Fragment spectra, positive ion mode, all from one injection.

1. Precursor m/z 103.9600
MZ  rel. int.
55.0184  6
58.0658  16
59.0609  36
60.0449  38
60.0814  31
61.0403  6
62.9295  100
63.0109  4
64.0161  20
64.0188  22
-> Not annotated. It comes off at 7.2 min.

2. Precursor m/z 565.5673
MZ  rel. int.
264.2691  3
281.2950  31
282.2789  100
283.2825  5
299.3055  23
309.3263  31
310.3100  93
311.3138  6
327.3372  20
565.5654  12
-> [M+H]+ of C36H72N2O2; probably N-[2-(hexadecanoylamino)ethyl]octadecanamide, CCCCCCCCCCCCCCCCCC(=O)NCCNC(=O)CCCCCCCCCCCCCCC or a near isomer. Confidence 0.73. It comes off at 7.2 min.
Assigned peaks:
- 281.2950 C18H37N2+
- 282.2789 C18H36NO+
- 299.3055 C18H39N2O+
- 309.3263 C20H41N2+
- 310.3100 C20H40NO+
- 327.3372 C20H43N2O+
- 565.5654 precursor
Chance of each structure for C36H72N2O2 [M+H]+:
- N-[2-(hexadecanoylamino)ethyl]octadecanamide, CCCCCCCCCCCCCCCCCC(=O)NCCNC(=O)CCCCCCCCCCCCCCC: 73%
- not listed: 27%

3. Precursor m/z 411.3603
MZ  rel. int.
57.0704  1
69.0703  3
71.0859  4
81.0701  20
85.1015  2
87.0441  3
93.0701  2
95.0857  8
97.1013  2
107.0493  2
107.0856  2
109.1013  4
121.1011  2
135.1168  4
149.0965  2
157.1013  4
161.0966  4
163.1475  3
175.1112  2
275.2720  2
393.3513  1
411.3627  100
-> Likely formula C29H46O ([M+H]+, ion C29H47O+). Confidence 0.79. It comes off at 7.2 min.
Assigned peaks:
- 57.0704 C4H9+
- 69.0703 C5H9+
- 71.0859 C5H11+
- 81.0701 C6H9+
- 85.1015 C6H13+
- 93.0701 C7H9+
- 95.0857 C7H11+
- 97.1013 C7H13+
- 107.0493 C7H7O+
- 107.0856 C8H11+
- 109.1013 C8H13+
- 135.1168 C10H15+
- 149.0965 C10H13O+
- 157.1013 C12H13+
- 161.0966 C11H13O+
- 163.1475 C12H19+
- 175.1112 C12H15O+
- 275.2720 C20H35+
- 393.3513 C29H45+
- 411.3627 precursor
Chance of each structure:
- Stigmasta-3,5-dien-7-one, CCC(CCC(C)C1CCC2C3C(=O)C=C4C=CCCC4(C)C3CCC12C)C(C)C as [M+H]+: 32%
- CCC(CCC(C)C1CCC2C3C(=O)C=C4CC(O)CCC4(C)C3CCC12C)C(C)C as [M+H-H2O]+: 6%
- Stigmasta-4,6-dien-3-one, CCC(CCC(C)C1CCC2C3C=CC4=CC(=O)CCC4(C)C3CCC12C)C(C)C as [M+H]+: 4%
- not listed: 58%

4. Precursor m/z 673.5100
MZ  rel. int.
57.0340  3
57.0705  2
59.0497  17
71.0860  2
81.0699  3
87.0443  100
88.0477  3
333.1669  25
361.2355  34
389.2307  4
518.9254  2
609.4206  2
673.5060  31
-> By mass alone: 87.0443 C4H7O2+, 59.0497 C3H7O+. It comes off at 7.2 min.

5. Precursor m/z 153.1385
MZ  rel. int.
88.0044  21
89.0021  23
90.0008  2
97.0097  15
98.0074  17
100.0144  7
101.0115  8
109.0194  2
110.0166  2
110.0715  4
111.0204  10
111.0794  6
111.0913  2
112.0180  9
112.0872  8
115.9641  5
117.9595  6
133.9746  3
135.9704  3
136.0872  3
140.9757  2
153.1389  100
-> Ion formula C9H17N2+; adduct and structure open. This ion alone may not settle the call. It comes off at 7.3 min.

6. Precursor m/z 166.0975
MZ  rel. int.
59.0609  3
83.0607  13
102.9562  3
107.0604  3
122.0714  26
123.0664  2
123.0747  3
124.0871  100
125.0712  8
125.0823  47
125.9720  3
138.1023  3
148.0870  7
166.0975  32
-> Likely formula C8H11N3O ([M+H]+, ion C8H12N3O+). Confidence 0.89. It comes off at 7.3 min.
Assigned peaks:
- 83.0607 C4H7N2+
- 122.0714 C6H8N3+
- 124.0871 C6H10N3+
- 125.0712 C6H9N2O+
- 148.0870 C8H10N3+
- 166.0975 precursor
Chance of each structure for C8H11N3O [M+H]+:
- N-(2,5-dimethylpyrimidin-4-yl)acetamide, CC(=O)Nc1nc(C)ncc1C (in silico): 9%
- CC(=O)Nc1cnc(C)nc1C (in silico): 4%
- CC(=O)Nc1nc(C)cnc1C (in silico): 4%
- not listed: 83%

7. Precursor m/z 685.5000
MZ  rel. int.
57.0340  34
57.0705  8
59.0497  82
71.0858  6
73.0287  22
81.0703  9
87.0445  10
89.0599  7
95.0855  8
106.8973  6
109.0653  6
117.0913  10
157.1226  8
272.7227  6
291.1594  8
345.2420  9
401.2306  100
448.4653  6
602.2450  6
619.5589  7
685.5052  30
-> By mass alone: 117.0913 C6H13O2+, 109.0653 C7H9O+, 95.0855 C7H11+, 89.0599 C4H9O2+, 87.0445 C4H7O2+, 81.0703 C6H9+, 73.0287 C3H5O2+, 71.0858 C5H11+, 59.0497 C3H7O+, 57.0705 C4H9+, 57.0340 C3H5O+. Candidate ion formulas, none certain: C35H74O10P+ (86% of fragment height). It comes off at 7.3 min.

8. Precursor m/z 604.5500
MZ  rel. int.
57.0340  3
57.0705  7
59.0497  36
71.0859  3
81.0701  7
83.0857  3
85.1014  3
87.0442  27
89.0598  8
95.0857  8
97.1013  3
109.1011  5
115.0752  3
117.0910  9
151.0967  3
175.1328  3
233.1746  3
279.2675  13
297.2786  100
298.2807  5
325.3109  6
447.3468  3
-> By mass alone: 109.1011 C8H13+, 95.0857 C7H11+, 89.0598 C4H9O2+, 87.0442 C4H7O2+, 81.0701 C6H9+, 59.0497 C3H7O+, 57.0705 C4H9+. Candidate ion formulas, none certain: C35H74NO6+ (93% of fragment height). It comes off at 7.3 min.

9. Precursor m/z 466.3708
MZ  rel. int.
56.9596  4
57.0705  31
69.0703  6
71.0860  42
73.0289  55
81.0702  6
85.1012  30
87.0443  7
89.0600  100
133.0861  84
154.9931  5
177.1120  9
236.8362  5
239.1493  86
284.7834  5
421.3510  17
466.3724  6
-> Best ion formula, uncertain: C24H52NO7+. A better scan would help confirm this. Confidence 0.55. It comes off at 7.3 min.
Assigned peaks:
- 57.0705 C4H9+
- 69.0703 C5H9+
- 71.0860 C5H11+
- 73.0289 C3H5O2+
- 81.0702 C6H9+
- 85.1012 C6H13+
- 87.0443 C4H7O2+
- 239.1493 C10H23O6+
- 421.3510 C23H49O6+
- 466.3724 precursor

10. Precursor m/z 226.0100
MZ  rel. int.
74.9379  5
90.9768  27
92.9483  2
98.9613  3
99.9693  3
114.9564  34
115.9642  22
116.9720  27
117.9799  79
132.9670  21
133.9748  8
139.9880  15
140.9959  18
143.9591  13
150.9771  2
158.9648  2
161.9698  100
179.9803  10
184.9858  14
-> Likely inorganic or metal-containing ion. Confidence 0.80. It comes off at 7.3 min.

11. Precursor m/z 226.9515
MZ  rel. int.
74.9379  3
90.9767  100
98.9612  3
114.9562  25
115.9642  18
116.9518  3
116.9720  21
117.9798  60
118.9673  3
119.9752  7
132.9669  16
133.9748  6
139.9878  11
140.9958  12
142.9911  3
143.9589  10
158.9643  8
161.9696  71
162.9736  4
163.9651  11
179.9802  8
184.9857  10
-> Likely inorganic or metal-containing ion. Confidence 0.80. It comes off at 7.4 min.

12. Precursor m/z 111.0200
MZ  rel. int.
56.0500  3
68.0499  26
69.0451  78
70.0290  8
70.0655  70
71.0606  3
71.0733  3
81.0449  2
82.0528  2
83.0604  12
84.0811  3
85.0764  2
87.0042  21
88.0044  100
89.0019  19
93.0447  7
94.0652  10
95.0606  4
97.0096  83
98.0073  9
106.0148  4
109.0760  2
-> No annotation. It comes off at 7.4 min.

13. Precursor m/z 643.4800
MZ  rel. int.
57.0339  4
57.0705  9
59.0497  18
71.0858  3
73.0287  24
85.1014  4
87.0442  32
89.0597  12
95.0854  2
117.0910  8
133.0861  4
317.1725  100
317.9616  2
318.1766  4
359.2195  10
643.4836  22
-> Best ion formula, uncertain: C32H68NO11+. The selected precursor is its M+1 isotope peak. It comes off at 7.4 min.

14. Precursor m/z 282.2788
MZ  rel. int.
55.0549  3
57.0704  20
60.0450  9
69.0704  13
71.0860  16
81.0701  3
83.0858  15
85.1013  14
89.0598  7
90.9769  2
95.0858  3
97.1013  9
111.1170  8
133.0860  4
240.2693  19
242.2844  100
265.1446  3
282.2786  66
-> Best ion formula, uncertain: C18H36NO+. Possibly formed in the source. Confidence 0.61. It comes off at 7.4 min.
Assigned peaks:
- 57.0704 C4H9+
- 60.0450 C2H6NO+
- 69.0704 C5H9+
- 71.0860 C5H11+
- 83.0858 C6H11+
- 85.1013 C6H13+
- 97.1013 C7H13+
- 111.1170 C8H15+
- 240.2693 C16H34N+
- 282.2786 precursor

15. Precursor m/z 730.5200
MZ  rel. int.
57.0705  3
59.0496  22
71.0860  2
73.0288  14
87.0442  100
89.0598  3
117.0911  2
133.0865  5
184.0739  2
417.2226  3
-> By mass alone: 87.0442 C4H7O2+, 73.0288 C3H5O2+, 59.0496 C3H7O+. Candidate ion formulas, none certain: C50H68NO3+ (85% of fragment height). It comes off at 7.4 min.

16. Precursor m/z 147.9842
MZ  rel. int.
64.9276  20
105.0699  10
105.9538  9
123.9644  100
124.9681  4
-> Likely inorganic or metal-containing ion. Confidence 0.80. It comes off at 7.4 min.

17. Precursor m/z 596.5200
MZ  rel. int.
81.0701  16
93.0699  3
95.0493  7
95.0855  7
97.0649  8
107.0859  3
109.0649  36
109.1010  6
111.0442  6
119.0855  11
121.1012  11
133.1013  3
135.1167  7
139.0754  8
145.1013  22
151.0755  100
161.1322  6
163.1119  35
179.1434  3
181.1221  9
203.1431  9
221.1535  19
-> By mass alone: 161.1322 C12H17+, 145.1013 C11H13+, 135.1167 C10H15+, 119.0855 C9H11+, 109.1010 C8H13+, 95.0855 C7H11+, 81.0701 C6H9+. It comes off at 7.5 min.

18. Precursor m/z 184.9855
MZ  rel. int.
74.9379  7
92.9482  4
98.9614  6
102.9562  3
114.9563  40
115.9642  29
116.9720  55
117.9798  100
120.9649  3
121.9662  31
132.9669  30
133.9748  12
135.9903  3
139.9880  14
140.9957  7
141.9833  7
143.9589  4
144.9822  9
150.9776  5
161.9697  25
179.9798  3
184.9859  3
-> Likely inorganic or metal-containing ion. Confidence 0.80. It comes off at 7.5 min.

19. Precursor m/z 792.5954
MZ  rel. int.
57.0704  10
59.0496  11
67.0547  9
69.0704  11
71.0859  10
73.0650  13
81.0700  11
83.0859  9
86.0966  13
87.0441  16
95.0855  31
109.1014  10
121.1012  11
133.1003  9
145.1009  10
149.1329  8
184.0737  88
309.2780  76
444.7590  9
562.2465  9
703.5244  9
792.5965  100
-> Best ion formula, uncertain: C46H83NO7P+. A better scan would help confirm this. Confidence 0.74. It comes off at 7.5 min.
Assigned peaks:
- 57.0704 C4H9+
- 59.0496 C3H7O+
- 67.0547 C5H7+
- 69.0704 C5H9+
- 71.0859 C5H11+
- 73.0650 C4H9O+
- 81.0700 C6H9+
- 83.0859 C6H11+
- 86.0966 C5H12N+
- 87.0441 C4H7O2+
- 95.0855 C7H11+
- 109.1014 C8H13+
- 145.1009 C11H13+
- 149.1329 C11H17+
- 184.0737 C5H15NO4P+
- 309.2780 C20H37O2+
- 703.5244 C46H72O3P+
- 792.5965 precursor

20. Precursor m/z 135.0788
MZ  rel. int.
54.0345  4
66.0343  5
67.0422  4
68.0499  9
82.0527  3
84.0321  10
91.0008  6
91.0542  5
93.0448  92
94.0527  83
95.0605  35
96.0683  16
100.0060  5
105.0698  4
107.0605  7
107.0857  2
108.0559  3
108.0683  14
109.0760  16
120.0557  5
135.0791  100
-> Precursor loses HCN to 108.0683. By mass alone: 107.0605 C6H7N2+, 95.0605 C5H7N2+, 93.0448 C5H5N2+, 91.0542 C7H7+, 68.0499 C4H6N+. It comes off at 7.5 min.

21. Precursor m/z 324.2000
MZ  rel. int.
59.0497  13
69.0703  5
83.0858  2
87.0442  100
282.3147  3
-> Likely formula C14H26O7 ([M+NH4]+, ion C14H30NO7+). Confidence 0.74. It comes off at 7.5 min.
Assigned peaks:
- 59.0497 C3H7O+
- 69.0703 C5H9+
- 87.0442 C4H7O2+

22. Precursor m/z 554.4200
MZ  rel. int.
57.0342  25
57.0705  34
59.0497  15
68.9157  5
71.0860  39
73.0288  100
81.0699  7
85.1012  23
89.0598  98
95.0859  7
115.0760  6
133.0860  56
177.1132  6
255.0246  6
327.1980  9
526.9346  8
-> By mass alone: 115.0760 C6H11O2+, 95.0859 C7H11+, 89.0598 C4H9O2+, 85.1012 C6H13+, 81.0699 C6H9+, 73.0288 C3H5O2+, 71.0860 C5H11+, 59.0497 C3H7O+, 57.0705 C4H9+, 57.0342 C3H5O+. Often a marker: 89.0598 (polyethylene glycol unit); isomers are possible. It comes off at 7.5 min.

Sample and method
Source: Homo sapiens
MS platform: Q Exactive
Study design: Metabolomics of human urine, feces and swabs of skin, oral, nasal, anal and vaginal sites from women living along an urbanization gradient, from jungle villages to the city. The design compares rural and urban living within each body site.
Method: C18 positive ESI, Q Exactive
Clinical group: healthy
Extract: ethanol-water (9:1)
Material: nasal cavity
Study: Amerindians UrbanizationGradient
Tags: feces, urine, skin, urban
Repository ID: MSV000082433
